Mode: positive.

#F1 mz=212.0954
41.038 0.120 = C3H5+ / 45.033 0.256 = C2H5O+ / 46.065 0.051 = C2H8N+ / 58.065 0.114 = C3H8N+ / 59.049 0.114 = C3H7O+ / 72.081 0.261 = C4H10N+ / 88.076 0.045 = C4H10NO+ / 89.059 0.081 = C4H9O2+ / 90.091 0.391 = C4H12NO+ / 96.067 0.008 / 109.076 0.023 / 123.011 0.376 = C3H7O3S+ / 124.086 0.031 / 133.088 0.017 / 166.052 0.010 / 168.069 0.168 = C5H14NO3S+ / 170.093 0.008 / 184.097 0.008 / 212.095 1.000 = C7H18NO4S+ (precursor)
Which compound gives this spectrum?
Composition C7H18NO4S+; not identified further. Likely class: Organic sulfonic acids and derivatives. Confidence 1.00. tR 338 s.
Ranked candidates for C7H17NO4S [M+H]+: 30% C[N+](C)(CCO)CCCS(=O)(=O)[O-]; 70% other

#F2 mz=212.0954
41.038 0.408 = C3H5+ / 42.033 0.044 = C2H4N+ / 44.049 0.127 = C2H6N+ / 45.033 0.507 = C2H5O+ / 46.065 0.072 = C2H8N+ / 58.065 1.000 = C3H8N+ dimethyliminium / 59.049 0.069 = C3H7O+ / 70.065 0.043 = C4H8N+ / 72.081 0.222 = C4H10N+ / 88.075 0.136 = C4H10NO+ / 123.010 0.043
Best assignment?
Likely C[N+](C)(CCO)CCCS(=O)(=O)[O-] (C7H18NO4S, [M]+). Confidence 0.81. tR 305 s.
Ranked candidates for C7H17NO4S [M]+: 81% C[N+](C)(CCO)CCCS(=O)(=O)[O-]; 19% other

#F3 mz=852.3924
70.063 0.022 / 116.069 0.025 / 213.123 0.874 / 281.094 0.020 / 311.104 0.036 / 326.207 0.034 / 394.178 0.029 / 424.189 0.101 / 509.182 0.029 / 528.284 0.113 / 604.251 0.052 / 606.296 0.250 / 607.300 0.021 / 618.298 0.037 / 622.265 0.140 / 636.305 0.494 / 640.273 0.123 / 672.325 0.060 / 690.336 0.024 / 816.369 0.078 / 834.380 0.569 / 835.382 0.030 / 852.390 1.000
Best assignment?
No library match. No confident formula. Losses from the precursor: H2O to 834.380, C12H20O10 to 528.284. tR 272 s.

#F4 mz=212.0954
41.038 0.440 = C3H5+ / 42.033 0.040 = C2H4N+ / 44.049 0.175 = C2H6N+ / 45.033 0.433 = C2H5O+ / 46.065 0.122 = C2H8N+ / 56.049 0.034 / 58.065 1.000 = C3H8N+ dimethyliminium / 59.049 0.073 = C3H7O+ / 70.065 0.056 = C4H8N+ / 72.080 0.223 = C4H10N+ / 86.095 0.034 / 88.075 0.097 = C4H10NO+ / 123.010 0.062 = C3H7O3S+
Identity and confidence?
Likely C[N+](C)(CCO)CCCS(=O)(=O)[O-] (C7H18NO4S, [M]+). Likely class: Organic sulfonic acids and derivatives. Confidence 0.81. tR 342 s.
Ranked candidates for C7H17NO4S [M]+: 81% C[N+](C)(CCO)CCCS(=O)(=O)[O-]; 19% other

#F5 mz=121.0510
43.029 0.015 / 52.018 0.039 = C3H2N+ / 67.029 0.114 = C3H3N2+ / 94.039 0.482 = C4H4N3+ / 121.051 1.000 = C5H5N4+ (precursor)
Which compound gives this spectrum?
Likely Purine, c1ncc2nc[nH]c2n1 (C5H4N4, [M+H]+). Confidence 0.86. tR 318 s.
Ranked candidates for C5H4N4 [M+H]+: 86% Purine, c1ncc2nc[nH]c2n1; 14% other

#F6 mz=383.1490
42.034 0.067 = C2H4N+ / 45.033 0.084 = C2H5O+ / 55.017 0.072 = C3H3O+ / 56.049 0.695 = C3H6N+ / 61.010 1.000 = C2H5S+ / 69.034 0.101 = C4H5O+ / 70.065 0.097 = C4H8N+ / 73.028 0.071 = C3H5O2+ / 75.026 0.250 = C3H7S+ / 81.033 0.193 = C5H5O+ / 84.045 0.074 = C4H6NO+ / 85.028 0.197 = C4H5O2+ / 87.031 0.081 / 97.028 0.097 = C5H5O2+ / 98.060 0.084 = C5H8NO+ / 104.053 0.415 = C4H10NS+ / 108.043 0.063 / 110.060 0.088 = C6H8NO+ / 111.043 0.089 = C6H7O2+ / 112.076 0.085 = C6H10NO+ / 113.070 0.067 = C5H9N2O+ / 122.059 0.231 = C7H8NO+ / 126.055 0.085 = C6H8NO2+ / 134.060 0.197 = C8H8NO+ / 136.075 0.163 = C8H10NO+ / 138.055 0.137 = C7H8NO2+ / 143.059 0.090 = C9H7N2+ / 156.065 0.180 = C7H10NO3+ / 164.070 0.458 = C9H10NO2+ / 168.065 0.121 = C8H10NO3+ / 182.064 0.188 / 182.080 0.111 = C9H12NO3+ / 193.133 0.135 = C11H17N2O+ / 200.093 0.275 / 212.074 0.093 / 212.094 0.099 = C7H18NO4S+
Annotation?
Ion C14H27N2O8S+, likely [M+H]+ of C14H26N2O8S; structure open. Likely class: Carboxylic acids and derivatives. A better scan would help confirm this. Confidence 0.90. tR 330 s.
Ranked candidates for C14H26N2O8S [M+H]+: 8% CSCCC(NCC(=O)C(O)C(O)C(O)CO)C(=O)NC(C)C(=O)O (in silico); 3% CSCCC(NC(=O)C(C)NCC(=O)C(O)C(O)C(O)CO)C(=O)O (in silico); 89% other

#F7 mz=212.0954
41.038 0.382 = C3H5+ / 42.033 0.026 / 44.049 0.078 = C2H6N+ / 45.033 1.000 = C2H5O+ / 46.065 0.058 = C2H8N+ / 57.057 0.027 / 58.065 0.828 = C3H8N+ dimethyliminium / 59.049 0.072 = C3H7O+ / 70.064 0.051 = C4H8N+ / 72.080 0.178 = C4H10N+ / 88.075 0.102 = C4H10NO+ / 123.010 0.030
Best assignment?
Likely C[N+](C)(CCO)CCCS(=O)(=O)[O-] (C7H18NO4S, [M]+). Confidence 0.81. tR 280 s.
Ranked candidates for C7H17NO4S [M]+: 81% C[N+](C)(CCO)CCCS(=O)(=O)[O-]; 19% other

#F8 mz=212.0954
41.038 0.116 = C3H5+ / 44.049 0.010 / 45.033 0.226 = C2H5O+ / 46.065 0.046 = C2H8N+ / 58.065 0.103 = C3H8N+ / 59.049 0.084 = C3H7O+ / 70.066 0.011 / 72.080 0.286 = C4H10N+ / 86.096 0.014 / 88.075 0.040 = C4H10NO+ / 89.059 0.086 = C4H9O2+ / 90.091 0.380 = C4H12NO+ / 123.011 0.392 = C3H7O3S+ / 124.086 0.021 / 130.123 0.011 / 133.085 0.009 / 166.053 0.013 / 166.095 0.013 / 168.069 0.192 = C5H14NO3S+ / 212.095 1.000 = C7H18NO4S+ (precursor)
Which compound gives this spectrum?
Composition C7H18NO4S+; not identified further. Confidence 1.00. tR 308 s.
Ranked candidates for C7H17NO4S [M+H]+: 30% C[N+](C)(CCO)CCCS(=O)(=O)[O-]; 70% other

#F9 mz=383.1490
104.052 0.049 = C4H10NS+ / 168.066 0.021 / 193.131 0.027 / 212.074 0.026 / 221.095 0.060 = C8H17N2O3S+ / 233.095 0.084 = C9H17N2O3S+ / 299.106 0.475 = C13H19N2O4S+ / 311.106 0.026 / 329.116 0.329 = C14H21N2O5S+ / 347.127 1.000 = C14H23N2O6S+ / 365.137 0.474 = C14H25N2O7S+ / 383.149 0.595 = C14H27N2O8S+ (precursor)
Annotation?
Tentative composition C14H27N2O8S+. Confidence 0.64. tR 329 s.
Ranked candidates for C14H26N2O8S [M+H]+: 11% CSCCC(NCC(=O)C(O)C(O)C(O)CO)C(=O)NC(C)C(=O)O (in silico); 89% other

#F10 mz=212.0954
41.038 0.475 = C3H5+ / 42.034 0.040 = C2H4N+ / 44.049 0.149 = C2H6N+ / 45.033 0.404 = C2H5O+ / 46.064 0.073 = C2H8N+ / 57.057 0.028 / 58.065 1.000 = C3H8N+ dimethyliminium / 59.049 0.090 = C3H7O+ / 70.064 0.064 = C4H8N+ / 72.081 0.187 = C4H10N+ / 86.096 0.020 / 88.076 0.140 = C4H10NO+ / 123.012 0.036
Which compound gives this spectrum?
Likely C[N+](C)(CCO)CCCS(=O)(=O)[O-] (C7H18NO4S, [M]+). Likely class: Organic sulfonic acids and derivatives. Confidence 0.81. tR 308 s.
Ranked candidates for C7H17NO4S [M]+: 81% C[N+](C)(CCO)CCCS(=O)(=O)[O-]; 19% other

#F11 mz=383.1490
43.018 0.071 = C2H3O+ / 43.053 0.067 = C3H7+ / 44.049 0.081 = C2H6N+ / 56.049 0.433 = C3H6N+ / 57.033 0.078 = C3H5O+ / 58.065 0.074 = C3H8N+ / 61.010 1.000 = C2H5S+ / 69.032 0.094 / 75.026 0.270 = C3H7S+ / 80.049 0.117 = C5H6N+ / 81.034 0.338 = C5H5O+ / 81.069 0.111 / 84.082 0.122 = C5H10N+ / 85.028 0.163 = C4H5O2+ / 96.043 0.070 = C5H6NO+ / 97.028 0.124 = C5H5O2+ / 98.059 0.204 = C5H8NO+ / 104.053 0.376 = C4H10NS+ / 110.061 0.122 = C6H8NO+ / 111.045 0.130 / 111.054 0.104 / 113.072 0.091 / 122.060 0.120 = C7H8NO+ / 126.056 0.085 / 134.060 0.148 = C8H8NO+ / 136.074 0.307 / 138.053 0.110 / 146.063 0.075 = C6H12NOS+ / 156.066 0.231 = C7H10NO3+ / 164.070 0.633 = C9H10NO2+ / 165.138 0.137 = C10H17N2+ / 168.064 0.160 = C8H10NO3+ / 170.081 0.119 = C8H12NO3+ / 182.072 0.070 / 193.133 0.146 = C11H17N2O+ / 200.091 0.152 = C9H14NO4+
What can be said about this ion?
Ion C14H27N2O8S+, likely [M+H]+ of C14H26N2O8S; structure open. Likely class: Carboxylic acids and derivatives. A better scan would help confirm this. Confidence 0.90. tR 337 s.
Ranked candidates for C14H26N2O8S [M+H]+: 8% CSCCC(NCC(=O)C(O)C(O)C(O)CO)C(=O)NC(C)C(=O)O (in silico); 3% CSCCC(NC(=O)C(C)NCC(=O)C(O)C(O)C(O)CO)C(=O)O (in silico); 89% other

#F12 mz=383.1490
104.052 0.029 / 135.116 0.020 / 173.093 0.034 / 182.065 0.032 / 193.132 0.030 / 212.074 0.034 / 212.095 0.032 / 213.097 0.028 / 221.094 0.086 = C8H17N2O3S+ / 233.093 0.037 / 299.106 0.705 = C13H19N2O4S+ / 313.174 0.045 / 329.117 0.425 = C14H21N2O5S+ / 347.127 1.000 = C14H23N2O6S+ / 348.128 0.028 / 365.137 0.554 = C14H25N2O7S+ / 365.204 0.031 / 383.149 0.902 = C14H27N2O8S+ (precursor)
What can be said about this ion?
Tentative composition C14H27N2O8S+. Confidence 0.64. tR 336 s.
Ranked candidates for C14H26N2O8S [M+H]+: 11% CSCCC(NCC(=O)C(O)C(O)C(O)CO)C(=O)NC(C)C(=O)O (in silico); 89% other

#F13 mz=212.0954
45.033 0.063 = C2H5O+ / 58.065 0.006 / 72.081 0.009 = C4H10N+ / 89.059 0.130 = C4H9O2+ / 90.091 0.035 = C4H12NO+ / 107.070 0.017 = C4H11O3+ / 123.011 0.016 = C3H7O3S+ / 133.086 0.073 = C6H13O3+ / 151.096 0.013 = C6H15O4+ / 168.069 0.013 = C5H14NO3S+ / 177.112 0.009 / 195.122 0.142 / 212.095 1.000 = C7H18NO4S+ (precursor)
Best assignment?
Composition C7H18NO4S+; not identified further. Likely class: Organic sulfonic acids and derivatives. Confidence 0.96. tR 279 s.

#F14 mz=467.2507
44.049 0.084 = C2H6N+ / 60.044 0.092 = C2H6NO+ / 70.063 0.068 / 72.043 0.129 / 82.064 0.077 / 84.081 0.869 = C5H10N+ / 86.061 0.079 / 86.096 0.347 = C5H12N+ / 96.080 0.087 = C6H10N+ / 110.095 0.247 = C7H12N+ / 113.108 0.068 = C6H13N2+ / 128.106 0.067 / 130.085 0.140 / 155.117 0.121 = C8H15N2O+ / 191.117 0.685 = C11H15N2O+ / 193.133 0.180 = C11H17N2O+ / 210.159 0.115 = C11H20N3O+ / 252.172 0.207 = C15H24O3+• / 254.150 0.067 / 275.176 0.265 = C16H23N2O2+ / 290.186 0.094 / 296.159 0.084 = C14H22N3O4+ / 316.201 0.072 = C18H26N3O2+ / 318.217 0.688 = C18H28N3O2+ / 320.197 0.199 = C17H26N3O3+ / 320.231 0.099 = C18H30N3O2+ / 336.227 0.117 = C18H30N3O3+ / 362.207 1.000 = C19H28N3O4+ / 377.254 0.079 = C20H33N4O3+ / 379.234 0.089 / 379.268 0.161 = C20H35N4O3+ / 380.217 0.273 = C19H30N3O5+ / 381.248 0.232 = C19H33N4O4+ / 423.259 0.141 = C21H35N4O5+ / 425.238 0.375 = C20H33N4O6+ / 467.250 0.514 = C22H35N4O7+ (precursor)
Annotation?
Ion C22H35N4O7+, likely [M+H]+ of C22H34N4O7; structure open. Likely class: Carboxylic acids and derivatives. Confidence 0.83. tR 303 s.
Ranked candidates for C22H34N4O7 [M+H]+: 10% CC(=O)NC(CCCCN=c1ccn(CCCCC(NC(C)=O)C(=O)O)c(C)c1O)C(=O)O; 90% other

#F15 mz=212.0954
41.038 0.374 = C3H5+ / 42.033 0.044 = C2H4N+ / 44.049 0.097 = C2H6N+ / 45.033 1.000 = C2H5O+ / 46.064 0.067 = C2H8N+ / 58.065 0.844 = C3H8N+ dimethyliminium / 59.048 0.062 = C3H7O+ / 70.065 0.044 = C4H8N+ / 72.080 0.186 = C4H10N+ / 86.096 0.023 / 88.075 0.101 = C4H10NO+ / 123.010 0.038
What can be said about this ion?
Likely C[N+](C)(CCO)CCCS(=O)(=O)[O-] (C7H18NO4S, [M]+). Likely class: Organic sulfonic acids and derivatives. Confidence 0.81. tR 276 s.
Ranked candidates for C7H17NO4S [M]+: 81% C[N+](C)(CCO)CCCS(=O)(=O)[O-]; 19% other

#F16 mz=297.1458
60.043 0.033 / 70.066 0.042 = C4H8N+ / 74.023 0.053 = C2H4NO2+ / 84.080 0.398 = C5H10N+ / 85.064 0.039 = C5H9O+ / 86.096 0.141 = C5H12N+ / 110.097 0.072 = C7H12N+ / 122.071 0.047 / 124.087 0.027 / 126.054 0.235 = C6H8NO2+ / 126.090 0.070 = C7H12NO+ / 128.107 0.056 = C7H14NO+ / 130.086 0.227 = C6H12NO2+ / 131.049 0.025 = C9H7O+ / 134.095 0.040 / 141.064 0.023 / 148.059 0.022 = C5H10NO4+ / 148.077 0.022 / 154.084 0.041 / 158.091 0.022 / 163.123 0.022 = C10H15N2+ / 164.108 0.060 / 181.108 0.043 / 182.081 0.022 = C9H12NO3+ / 192.103 0.162 / 197.128 0.031 = C10H17N2O2+ / 209.128 0.049 = C11H17N2O2+ / 209.144 0.026 / 210.120 0.025 / 211.153 0.023 / 239.116 0.072 / 251.155 0.051 / 252.152 0.022 / 255.133 0.198 = C12H19N2O4+ / 279.103 0.036 / 297.145 1.000 = C14H21N2O5+ (precursor)
Annotation?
Ion C14H21N2O5+, likely [M+H]+ of C14H20N2O5; structure open. Likely class: Carboxylic acids and derivatives. Confidence 0.85. tR 313 s.
Ranked candidates for C14H20N2O5 [M+H]+: 11% CC(=O)NC(CCCCn1cc(O)c(=O)cc1C)C(=O)O (in silico); 7% CC(=O)NC(CCCCn1ccc(=O)c(O)c1C)C(=O)O (in silico); 82% other

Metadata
Organism: Mus musculus
Acquired on: Agilent 6545 series quadrupole
Preparation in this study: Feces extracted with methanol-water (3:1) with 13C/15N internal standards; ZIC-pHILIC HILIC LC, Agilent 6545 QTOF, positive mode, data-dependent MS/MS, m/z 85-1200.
Strain: C57BL/6
Material: feces
Mouse group: A
Time: day 9
Title: Microbe-metabolite associations linked to the rebounding murine gut microbiome post-colonization with vancomycin resistant Enterococcus faecium
Repository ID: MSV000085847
